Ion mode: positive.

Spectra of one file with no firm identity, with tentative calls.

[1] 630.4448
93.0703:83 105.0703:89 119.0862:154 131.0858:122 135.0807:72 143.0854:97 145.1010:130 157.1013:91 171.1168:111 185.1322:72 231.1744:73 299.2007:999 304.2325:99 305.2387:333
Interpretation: Ranked ion formulas (unconfirmed): C32H66NNaO7P+ 0.14. Low-mass fragments fit 171.1168 C13H15+, 157.1013 C12H13+, 145.1010 C11H13+, 143.0854 C11H11+, 131.0858 C10H11+, 119.0862 C9H11+, 105.0703 C8H9+, 93.0703 C7H9+.

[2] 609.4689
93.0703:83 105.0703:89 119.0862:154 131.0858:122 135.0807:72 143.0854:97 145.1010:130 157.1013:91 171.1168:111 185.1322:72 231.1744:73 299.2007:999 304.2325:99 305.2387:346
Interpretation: Low-mass fragments fit 171.1168 C13H15+, 157.1013 C12H13+, 145.1010 C11H13+, 143.0854 C11H11+, 131.0858 C10H11+, 119.0862 C9H11+, 105.0703 C8H9+, 93.0703 C7H9+.

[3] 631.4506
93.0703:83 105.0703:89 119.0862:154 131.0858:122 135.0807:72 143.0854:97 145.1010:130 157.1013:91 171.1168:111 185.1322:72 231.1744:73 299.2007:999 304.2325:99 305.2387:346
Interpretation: Ranked ion formulas (unconfirmed): C38H64O5P+ 0.20. Low-mass fragments fit 171.1168 C13H15+, 157.1013 C12H13+, 145.1010 C11H13+, 143.0854 C11H11+, 131.0858 C10H11+, 119.0862 C9H11+, 105.0703 C8H9+, 93.0703 C7H9+.

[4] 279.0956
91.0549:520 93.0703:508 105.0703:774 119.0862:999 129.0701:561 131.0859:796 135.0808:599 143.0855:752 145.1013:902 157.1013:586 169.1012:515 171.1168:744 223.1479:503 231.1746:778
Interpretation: Ranked ion formulas (unconfirmed): C17H15N2S+ 0.41. Low-mass fragments fit 93.0703 C7H9+, 91.0549 C7H7+.

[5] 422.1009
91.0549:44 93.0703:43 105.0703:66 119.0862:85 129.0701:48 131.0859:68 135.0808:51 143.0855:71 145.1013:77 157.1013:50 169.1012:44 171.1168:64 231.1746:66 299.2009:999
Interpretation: Low-mass fragments fit 171.1168 C13H15+, 157.1013 C12H13+, 145.1013 C11H13+, 143.0855 C11H11+, 131.0859 C10H11+, 119.0862 C9H11+, 105.0703 C8H9+.

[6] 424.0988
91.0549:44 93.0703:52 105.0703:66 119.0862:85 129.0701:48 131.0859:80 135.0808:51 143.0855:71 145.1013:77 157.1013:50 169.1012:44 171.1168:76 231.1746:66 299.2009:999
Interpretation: Ranked ion formulas (unconfirmed): C18H25Cl2KN3O2+ 0.46. Low-mass fragments fit 171.1168 C13H15+, 157.1013 C12H13+, 145.1013 C11H13+, 143.0855 C11H11+, 131.0859 C10H11+, 119.0862 C9H11+, 105.0703 C8H9+, 93.0703 C7H9+.

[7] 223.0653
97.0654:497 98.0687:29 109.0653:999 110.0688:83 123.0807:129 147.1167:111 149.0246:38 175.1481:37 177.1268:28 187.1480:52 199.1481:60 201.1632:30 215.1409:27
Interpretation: Low-mass fragments fit 97.0654 C6H9O+.

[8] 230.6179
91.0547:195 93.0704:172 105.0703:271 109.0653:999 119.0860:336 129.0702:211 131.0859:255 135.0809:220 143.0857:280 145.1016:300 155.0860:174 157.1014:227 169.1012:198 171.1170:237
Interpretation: Unknown.

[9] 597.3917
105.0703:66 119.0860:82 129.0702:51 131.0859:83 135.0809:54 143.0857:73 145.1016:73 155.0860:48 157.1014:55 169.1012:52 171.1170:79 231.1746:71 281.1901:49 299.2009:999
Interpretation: Possibly a dimer of the ion at 299.2009. Ranked ion formulas (unconfirmed): C33H58O7P+ 0.33; C35H53N2O6+ 0.11; C40H53O4+ 0.10. Low-mass fragments fit 171.1170 C13H15+, 169.1012 C13H13+, 157.1014 C12H13+, 145.1016 C11H13+, 143.0857 C11H11+, 131.0859 C10H11+, 119.0860 C9H11+, 105.0703 C8H9+.

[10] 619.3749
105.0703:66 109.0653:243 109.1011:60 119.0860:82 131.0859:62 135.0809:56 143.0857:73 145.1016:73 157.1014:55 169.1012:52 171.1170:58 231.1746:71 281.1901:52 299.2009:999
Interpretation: Low-mass fragments fit 171.1170 C13H15+, 157.1014 C12H13+, 145.1016 C11H13+, 143.0857 C11H11+, 131.0859 C10H11+, 119.0860 C9H11+, 109.1011 C8H13+, 105.0703 C8H9+.

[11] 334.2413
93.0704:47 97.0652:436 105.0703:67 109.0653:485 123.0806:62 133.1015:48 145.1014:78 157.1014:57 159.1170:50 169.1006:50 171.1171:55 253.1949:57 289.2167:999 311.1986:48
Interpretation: Low-mass fragments fit 105.0703 C8H9+.

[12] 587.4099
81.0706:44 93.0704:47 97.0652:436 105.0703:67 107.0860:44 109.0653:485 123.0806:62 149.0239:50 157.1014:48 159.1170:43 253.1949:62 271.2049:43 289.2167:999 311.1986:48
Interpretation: Ranked ion formulas (unconfirmed): C39H55O4+ 0.55. Low-mass fragments fit 105.0703 C8H9+.

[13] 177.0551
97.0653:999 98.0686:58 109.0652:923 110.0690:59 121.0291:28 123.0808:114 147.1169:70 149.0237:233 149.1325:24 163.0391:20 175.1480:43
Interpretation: Best ion formula, uncertain: C10H9O3+. Confidence 0.69.

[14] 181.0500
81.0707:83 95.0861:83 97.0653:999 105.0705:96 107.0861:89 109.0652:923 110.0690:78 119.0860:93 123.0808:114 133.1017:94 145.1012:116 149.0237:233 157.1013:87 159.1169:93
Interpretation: Likely formula C9H8O4 ([M+H]+, ion C9H9O4+). Confidence 0.70.

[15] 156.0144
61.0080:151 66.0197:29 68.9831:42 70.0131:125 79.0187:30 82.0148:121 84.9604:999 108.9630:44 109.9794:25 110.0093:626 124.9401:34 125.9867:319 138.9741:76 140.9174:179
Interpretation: Neutral losses: CH2O2 to 110.0093, C2H2O3 to 82.0148, C3H2O3 to 70.0131.

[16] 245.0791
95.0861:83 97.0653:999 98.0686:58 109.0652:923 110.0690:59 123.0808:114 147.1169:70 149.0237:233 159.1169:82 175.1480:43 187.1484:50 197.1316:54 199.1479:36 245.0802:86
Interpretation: Best ion formula, uncertain: C12H14NaO4+. Confidence 0.59.

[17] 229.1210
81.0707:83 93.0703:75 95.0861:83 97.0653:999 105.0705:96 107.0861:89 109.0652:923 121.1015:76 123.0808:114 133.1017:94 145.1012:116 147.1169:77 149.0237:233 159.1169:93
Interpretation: Low-mass fragments fit 159.1169 C12H15+, 145.1012 C11H13+, 133.1017 C10H13+, 107.0861 C8H11+, 105.0705 C8H9+, 97.0653 C6H9O+, 95.0861 C7H11+, 81.0707 C6H9+.

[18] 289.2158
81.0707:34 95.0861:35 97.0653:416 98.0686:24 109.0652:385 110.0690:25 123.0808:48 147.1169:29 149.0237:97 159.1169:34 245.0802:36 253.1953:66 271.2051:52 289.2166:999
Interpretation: Tentatively Testosterone, CC12CCC(=O)C=C1CCC1C2CCC2(C)C(O)CCC12 (C19H28O2, [M+H]+). Class: Steroids and steroid derivatives. Confidence 0.62.
Candidates for C19H28O2 [M+H]+, with the chance of each: Testosterone, CC12CCC(=O)C=C1CCC1C2CCC2(C)C(O)CCC12 (0.62); CC1CC2C(CCC3=CC(=O)CCC32C)C2CCC(O)C12 (0.04); other (0.34)

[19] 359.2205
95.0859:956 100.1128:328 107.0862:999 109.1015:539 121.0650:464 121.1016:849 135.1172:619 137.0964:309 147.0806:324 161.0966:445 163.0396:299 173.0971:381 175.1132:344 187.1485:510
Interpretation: Low-mass fragments fit 135.1172 C10H15+, 121.1016 C9H13+, 109.1015 C8H13+, 107.0862 C8H11+, 100.1128 C6H14N+, 95.0859 C7H11+.

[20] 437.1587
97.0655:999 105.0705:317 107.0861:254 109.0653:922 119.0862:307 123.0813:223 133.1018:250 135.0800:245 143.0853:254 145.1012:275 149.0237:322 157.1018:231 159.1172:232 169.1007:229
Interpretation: Ranked ion formulas (unconfirmed): C23H26NaO7+ 0.22. Low-mass fragments fit 159.1172 C12H15+, 145.1012 C11H13+, 143.0853 C11H11+, 133.1018 C10H13+, 119.0862 C9H11+, 107.0861 C8H11+, 105.0705 C8H9+, 97.0655 C6H9O+.

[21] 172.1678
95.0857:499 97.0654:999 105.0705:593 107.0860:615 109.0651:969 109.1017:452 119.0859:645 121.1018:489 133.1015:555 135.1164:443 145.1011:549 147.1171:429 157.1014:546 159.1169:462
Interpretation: No annotation.

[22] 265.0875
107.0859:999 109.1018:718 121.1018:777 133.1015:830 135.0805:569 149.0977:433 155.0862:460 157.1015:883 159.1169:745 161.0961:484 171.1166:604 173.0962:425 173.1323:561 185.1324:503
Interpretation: Ranked ion formulas (unconfirmed): C17H13O3+ 0.20. Low-mass fragments fit 173.1323 C13H17+, 159.1169 C12H15+, 155.0862 C12H11+, 109.1018 C8H13+, 107.0859 C8H11+.

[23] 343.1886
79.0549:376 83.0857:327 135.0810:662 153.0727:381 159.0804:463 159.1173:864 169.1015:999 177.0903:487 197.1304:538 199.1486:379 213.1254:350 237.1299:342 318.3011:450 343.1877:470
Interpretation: Best ion formula, uncertain: C19H28NaO4+. Confidence 0.57.
Candidates for C19H28O4 [M+Na]+, with the chance of each: Monacolin J, CC1C=C2C=CC(C)C(CCC3CC(O)CC(=O)O3)C2C(O)C1 (0.06); C=CC(C)=CC=CC(C)C(C=CC(C)(C)OC(C)=O)OC(C)=O (0.05); other (0.89)

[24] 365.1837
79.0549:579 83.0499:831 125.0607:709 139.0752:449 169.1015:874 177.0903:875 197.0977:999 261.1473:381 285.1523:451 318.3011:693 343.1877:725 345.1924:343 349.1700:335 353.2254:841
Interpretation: Low-mass fragments fit 169.1015 C13H13+, 125.0607 C7H9O2+, 83.0499 C5H7O+, 79.0549 C6H7+.

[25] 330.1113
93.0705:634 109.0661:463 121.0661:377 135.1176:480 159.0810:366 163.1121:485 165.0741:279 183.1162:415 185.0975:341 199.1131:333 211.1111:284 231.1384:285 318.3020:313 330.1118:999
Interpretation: Low-mass fragments fit 135.1176 C10H15+, 121.0661 C8H9O+, 109.0661 C7H9O+, 93.0705 C7H9+.

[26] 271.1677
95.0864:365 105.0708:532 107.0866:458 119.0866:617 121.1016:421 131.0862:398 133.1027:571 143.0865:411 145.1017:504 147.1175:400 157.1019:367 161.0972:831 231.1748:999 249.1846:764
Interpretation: Low-mass fragments fit 147.1175 C11H15+, 145.1017 C11H13+, 131.0862 C10H11+, 121.1016 C9H13+, 119.0866 C9H11+, 107.0866 C8H11+, 105.0708 C8H9+, 95.0864 C7H11+.

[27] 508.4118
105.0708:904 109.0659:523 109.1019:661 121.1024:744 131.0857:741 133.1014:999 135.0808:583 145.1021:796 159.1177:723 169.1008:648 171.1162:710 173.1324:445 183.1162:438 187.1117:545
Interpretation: Ranked ion formulas (unconfirmed): C29H54N3O4+ 0.34. Low-mass fragments fit 159.1177 C12H15+, 145.1021 C11H13+, 133.1014 C10H13+, 131.0857 C10H11+, 121.1024 C9H13+, 109.1019 C8H13+, 109.0659 C7H9O+, 105.0708 C8H9+.

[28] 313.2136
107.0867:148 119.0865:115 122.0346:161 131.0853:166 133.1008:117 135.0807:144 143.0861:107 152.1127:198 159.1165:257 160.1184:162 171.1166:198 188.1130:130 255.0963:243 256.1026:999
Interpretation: Low-mass fragments fit 159.1165 C12H15+, 133.1008 C10H13+, 131.0853 C10H11+, 119.0865 C9H11+, 107.0867 C8H11+.

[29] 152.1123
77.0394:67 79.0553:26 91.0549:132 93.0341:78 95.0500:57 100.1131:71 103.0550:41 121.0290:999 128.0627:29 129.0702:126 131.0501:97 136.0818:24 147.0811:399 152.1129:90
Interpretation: No confident match or formula.
